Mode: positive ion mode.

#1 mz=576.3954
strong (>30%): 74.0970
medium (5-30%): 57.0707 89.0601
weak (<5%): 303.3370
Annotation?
Low-mass fragments fit 89.0601 C4H9O2+, 74.0970 C4H12N+. tR 3.6 min.

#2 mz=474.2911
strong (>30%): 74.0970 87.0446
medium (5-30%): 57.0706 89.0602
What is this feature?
Ion formula probably C20H44NO11+. Confidence 0.82. tR 4.0 min.

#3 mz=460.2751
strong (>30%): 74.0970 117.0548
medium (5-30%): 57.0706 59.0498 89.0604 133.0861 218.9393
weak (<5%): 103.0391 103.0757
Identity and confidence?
Ion formula probably C19H42NO11+. Confidence 0.79. tR 3.8 min.

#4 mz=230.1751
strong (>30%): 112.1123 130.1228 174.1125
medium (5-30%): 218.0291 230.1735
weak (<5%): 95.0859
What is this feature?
[M+H]+ of C12H23NO3, probably Icaridin, CCC(C)OC(=O)N1CCCCC1CCO. Class: Piperidines. Confidence 0.81. tR 3.3 min.
Ranked candidates for C12H23NO3 [M+H]+: Icaridin, CCC(C)OC(=O)N1CCCCC1CCO 81%; other 19%

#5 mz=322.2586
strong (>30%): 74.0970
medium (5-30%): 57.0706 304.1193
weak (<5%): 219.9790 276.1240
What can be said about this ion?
Ion formula probably C16H36NO5+. Confidence 0.77. tR 3.6 min.

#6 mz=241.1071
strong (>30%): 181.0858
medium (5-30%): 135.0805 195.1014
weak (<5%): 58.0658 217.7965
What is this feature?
C12H17O5+; most likely C12H16O5 as [M+H]+. No structure assigned. Confidence 0.89. tR 4.0 min.

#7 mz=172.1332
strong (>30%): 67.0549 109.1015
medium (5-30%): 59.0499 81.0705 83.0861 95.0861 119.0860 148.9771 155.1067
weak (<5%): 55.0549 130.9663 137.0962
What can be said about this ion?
C9H18NO2+; most likely C9H14O2 as [M+NH4]+. No structure assigned. Confidence 0.81. tR 3.4 min.

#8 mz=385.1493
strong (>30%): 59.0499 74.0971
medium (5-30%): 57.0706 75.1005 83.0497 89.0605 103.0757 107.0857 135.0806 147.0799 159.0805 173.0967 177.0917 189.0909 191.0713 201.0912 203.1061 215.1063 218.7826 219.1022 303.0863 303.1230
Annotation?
C18H25O9+; most likely C18H24O9 as [M+H]+. No structure assigned. This scan alone may not settle the call. Confidence 0.80. tR 3.4 min.

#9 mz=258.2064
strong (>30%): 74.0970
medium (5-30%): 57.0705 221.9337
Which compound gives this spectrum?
C14H28NO3+; most likely C14H27NO3 as [M+H]+. No structure assigned. Confidence 0.81. tR 3.8 min.
Ranked candidates for C14H27NO3 [M+H]+: 10-(butylamino)-10-oxodecanoic acid, CCCCNC(=O)CCCCCCCCC(=O)O 10%; other 90%

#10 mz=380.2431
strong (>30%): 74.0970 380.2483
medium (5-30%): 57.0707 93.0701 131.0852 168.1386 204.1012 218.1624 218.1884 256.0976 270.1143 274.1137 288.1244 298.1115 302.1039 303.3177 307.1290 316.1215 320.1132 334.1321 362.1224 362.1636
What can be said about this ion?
Candidate ion formulas, none certain: C21H34NO5+, score 0.08. Low-mass fragments fit 168.1386 C10H18NO+, 93.0701 C7H9+, 74.0970 C4H12N+. tR 3.2 min.

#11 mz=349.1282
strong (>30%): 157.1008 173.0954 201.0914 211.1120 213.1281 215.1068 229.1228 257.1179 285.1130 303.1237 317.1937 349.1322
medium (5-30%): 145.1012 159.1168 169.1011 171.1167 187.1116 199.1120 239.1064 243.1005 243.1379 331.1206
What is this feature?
C18H21O7+; most likely C18H20O7 as [M+H]+. No structure assigned. Confidence 0.95. tR 3.8 min.

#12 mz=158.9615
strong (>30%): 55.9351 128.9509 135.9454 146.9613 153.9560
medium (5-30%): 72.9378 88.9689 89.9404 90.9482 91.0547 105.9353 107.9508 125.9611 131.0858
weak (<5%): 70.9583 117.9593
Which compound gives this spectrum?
Reads as inorganic or metal-containing ion. Confidence 0.80. tR 3.2 min.

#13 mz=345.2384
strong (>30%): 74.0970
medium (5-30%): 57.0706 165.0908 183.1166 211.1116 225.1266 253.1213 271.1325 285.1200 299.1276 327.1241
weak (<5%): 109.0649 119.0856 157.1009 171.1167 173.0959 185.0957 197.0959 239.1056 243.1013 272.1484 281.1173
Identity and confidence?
C17H33N2O5+; most likely C17H32N2O5 as [M+H]+. No structure assigned. This scan alone may not settle the call. Confidence 0.84. tR 4.0 min.

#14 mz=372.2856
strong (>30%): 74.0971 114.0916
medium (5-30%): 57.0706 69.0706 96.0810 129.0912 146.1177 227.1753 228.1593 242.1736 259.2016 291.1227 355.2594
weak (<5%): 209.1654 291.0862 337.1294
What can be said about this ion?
C19H38N3O4+; most likely C19H37N3O4 as [M+H]+. No structure assigned. This scan alone may not settle the call. Confidence 0.89. tR 3.1 min.

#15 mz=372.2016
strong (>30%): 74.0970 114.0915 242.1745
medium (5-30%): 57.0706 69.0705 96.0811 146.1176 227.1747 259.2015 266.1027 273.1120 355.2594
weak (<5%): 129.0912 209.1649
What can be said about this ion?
Ion formula probably C18H30NO7+. Confidence 0.51. tR 3.0 min.

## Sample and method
Source given for the study: environmental samples
Acquired on: Q Exactive
Study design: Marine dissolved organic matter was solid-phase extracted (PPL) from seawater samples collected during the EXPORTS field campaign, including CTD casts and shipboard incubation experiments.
This injection: method: LC-MS/MS positive mode, Q Exactive; setting: CTD cast seawater; material: seawater dissolved organic matter (PPL extract)
Data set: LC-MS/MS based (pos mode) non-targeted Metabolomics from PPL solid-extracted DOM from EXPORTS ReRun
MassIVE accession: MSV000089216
